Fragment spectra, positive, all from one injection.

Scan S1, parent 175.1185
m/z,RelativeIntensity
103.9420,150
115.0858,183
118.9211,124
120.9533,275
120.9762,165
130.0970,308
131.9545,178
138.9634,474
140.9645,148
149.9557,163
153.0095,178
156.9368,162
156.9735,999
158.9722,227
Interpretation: Best ion formula, uncertain: C6H15N4O2+. This scan alone may not settle the call. It comes off at 14 s.

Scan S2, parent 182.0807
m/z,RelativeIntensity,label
91.0558,999,
92.0601,173,
94.0571,95,
95.0497,632,C6H7O+ (loss of C3H5NO2)
107.0497,360,C7H7O+ (loss of C2H5NO2)
109.0664,109,
119.0488,989,C8H7O+ (loss of CH5NO2)
120.0525,157,
123.0439,672,C7H7O2+ (loss of C2H5NO)
136.0751,770,C8H10NO+ (loss of CH2O2)
147.0451,111,
148.0409,117,
154.0729,111,
163.0879,268,
Interpretation: Composition C9H12NO3+; not identified further. Class: Carboxylic acids and derivatives. This scan alone may not settle the call. Estimated probability 0.98. It comes off at 22 s.

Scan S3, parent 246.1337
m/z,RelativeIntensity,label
108.0785,138,
122.0959,437,C8H12N+
128.0719,302,
128.1060,174,C7H14NO+
136.1121,117,C9H14N+
140.0694,126,
141.0708,124,
158.1168,270,C8H16NO2+ (loss of C3H4O3)
164.1065,308,C10H14NO+ (loss of CH6O4)
166.0846,219,
182.1172,999,C10H16NO2+ (loss of CH2O2 + H2O)
183.1230,130,
200.1276,910,C10H18NO3+ (loss of CH2O2)
201.1285,125,
Interpretation: Ion C11H20NO5+, likely [M+H]+ of C11H19NO5; structure open. Class: Carboxylic acids and derivatives. This scan alone may not settle the call. Estimated probability 0.87. It comes off at 23 s.

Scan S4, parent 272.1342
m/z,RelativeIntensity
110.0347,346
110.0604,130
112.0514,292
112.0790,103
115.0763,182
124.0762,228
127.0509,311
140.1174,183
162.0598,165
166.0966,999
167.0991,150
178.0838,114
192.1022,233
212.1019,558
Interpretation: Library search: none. No formula scored well. Low-mass fragments fit 110.0347 C4H4N3O+. It comes off at 25 s.

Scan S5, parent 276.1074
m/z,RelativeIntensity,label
84.0449,27,
96.0452,131,C5H6NO+
97.0310,41,
98.0629,89,
109.0306,76,
114.0572,30,
126.0550,261,C6H8NO2+
127.0554,47,
138.0552,999,C7H8NO2+
138.0917,56,C8H12NO+
139.0621,47,
144.0653,361,C6H10NO3+
166.0857,37,
184.0932,35,
Interpretation: Likely N-Acetylmuramic Acid, CC(=O)NC1C(O)OC(CO)C(O)C1OC(C)C(=O)O (C11H19NO8, [M+H-H2O]+). Estimated probability 0.74. It comes off at 28 s.
Candidates, with the chance of each: N-Acetylmuramic Acid, CC(=O)NC1C(O)OC(CO)C(O)C1OC(C)C(=O)O as [M+H-H2O]+: 74%; CC(O)=NC1C2OCC(O2)C(O)C1OC(C)C(=O)O as [M+H]+: 13%; not listed: 13%

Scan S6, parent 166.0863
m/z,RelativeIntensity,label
77.0397,40,
91.0552,85,
93.0704,73,C7H9+ (piece *Cc1ccccc1)
102.0479,29,
103.0550,999,C8H7+ (loss of CH5NO2)
104.0586,110,
107.0499,22,
118.0653,38,
119.0722,36,
120.0809,853,C8H10N+ phenylalanine immonium
121.0837,95,
Interpretation: Likely Phenylalanine, NC(Cc1ccccc1)C(=O)O (C9H11NO2, [M+H]+). Class: Carboxylic acids and derivatives. This scan alone may not settle the call. Estimated probability 0.88. It comes off at 30 s.
Candidates for C9H11NO2 [M+H]+, with the chance of each: Phenylalanine, NC(Cc1ccccc1)C(=O)O: 88%; not listed: 12%

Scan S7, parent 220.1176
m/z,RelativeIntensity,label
86.0975,93,
90.0551,116,C3H8NO2+
95.0495,169,C6H7O+
96.0823,167,
98.0233,228,C4H4NO2+
112.0763,92,C6H10NO+
113.0581,94,
116.0336,98,C4H6NO3+
124.0762,999,C7H10NO+ (loss of C2H8O4)
142.0889,186,
145.0773,85,
163.0627,109,
184.0957,150,
202.1051,284,
Interpretation: Tentatively pantothenic acid, CC(C)(CO)C(O)C(=O)NCCC(=O)O (C9H17NO5, [M+H]+). This scan alone may not settle the call. Estimated probability 0.54. It comes off at 33 s.
Candidates for C9H17NO5 [M+H]+, with the chance of each: pantothenic acid, CC(C)(CO)C(O)C(=O)NCCC(=O)O: 54%; CC(=O)NC1C(C)C(O)C(O)C(O)C1O: 3%; 3-[(2,4-dihydroxy-4-methylpentanoyl)amino]propanoic acid, CC(C)(O)CC(O)C(=O)NCCC(=O)O: 3%; not listed: 40%

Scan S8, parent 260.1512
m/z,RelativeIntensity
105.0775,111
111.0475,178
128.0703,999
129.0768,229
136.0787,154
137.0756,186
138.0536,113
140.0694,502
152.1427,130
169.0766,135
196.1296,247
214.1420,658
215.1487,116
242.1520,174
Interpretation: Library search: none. No formula scored well. Low-mass fragments fit 169.0766 C11H9N2+, 152.1427 C10H18N+. It comes off at 34 s.

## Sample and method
Sample origin: Mus musculus
Mass spectrometer: impact
Sample metadata: health: healthy; extract: methanol-water (1:1); material: caecum tissue; method: C18 RP-UHPLC, Bruker Maxis Impact, positive ESI
Project: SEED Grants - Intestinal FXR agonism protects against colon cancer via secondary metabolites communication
